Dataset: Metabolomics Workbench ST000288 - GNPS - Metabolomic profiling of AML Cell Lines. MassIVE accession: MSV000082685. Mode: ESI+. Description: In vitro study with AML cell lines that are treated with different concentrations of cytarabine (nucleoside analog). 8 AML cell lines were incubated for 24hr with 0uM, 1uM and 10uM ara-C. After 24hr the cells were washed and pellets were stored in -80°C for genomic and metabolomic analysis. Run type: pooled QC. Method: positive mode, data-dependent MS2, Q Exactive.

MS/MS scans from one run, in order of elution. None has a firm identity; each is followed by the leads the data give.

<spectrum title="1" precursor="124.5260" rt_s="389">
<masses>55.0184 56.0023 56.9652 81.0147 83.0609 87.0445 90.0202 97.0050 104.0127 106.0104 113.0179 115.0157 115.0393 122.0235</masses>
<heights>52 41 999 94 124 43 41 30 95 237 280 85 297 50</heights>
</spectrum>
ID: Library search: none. No formula scored well.

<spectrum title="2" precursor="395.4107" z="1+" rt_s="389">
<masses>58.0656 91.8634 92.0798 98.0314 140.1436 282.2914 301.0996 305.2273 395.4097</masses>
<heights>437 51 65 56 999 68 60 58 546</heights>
<annotation>"C3H8N+" "" "" "" "C9H18N+ (piece *C1CC(C)(C)NC(C)(C)C1)" "C17H36N3+" "" "" "C24H51N4+ (precursor)"</annotation>
</spectrum>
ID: Likely HALS: 61260-55-7, CC1(C)CC(NCCCCCCNC2CC(C)(C)NC(C)(C)C2)CC(C)(C)N1 (C24H50N4, [M+H]+). Likely class: Piperidines.
Chance of each structure for C24H50N4 [M+H]+: HALS: 61260-55-7, CC1(C)CC(NCCCCCCNC2CC(C)(C)NC(C)(C)C2)CC(C)(C)N1 0.77; CC1NC(C)(C)CC(NCCCCCCNC2CC(C)(C)NC(C)C2C)C1C 0.03; CCCCCC(N)N(C1CC(C)(C)NC(C)(C)C1)C1CC(C)(C)NC(C)(C)C1 0.03; other 0.17

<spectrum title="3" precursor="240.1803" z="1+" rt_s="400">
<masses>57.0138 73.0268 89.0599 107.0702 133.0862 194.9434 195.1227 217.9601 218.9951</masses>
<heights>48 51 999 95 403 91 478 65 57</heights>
<annotation>"" "" "C4H9O2+" "C4H11O3+ (piece *OCCOCCO)" "" "" "C8H19O5+ (loss of C2H7N)" "" ""</annotation>
</spectrum>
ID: Likely 3,6,9,12-Tetraoxatetradecan-1-ol, CCOCCOCCOCCOCCO (C10H22O5, [M+NH4]+). Likely class: Organooxygen compounds.
Chance of each structure for C10H22O5 [M+NH4]+: 3,6,9,12-Tetraoxatetradecan-1-ol, CCOCCOCCOCCOCCO 0.75; other 0.25
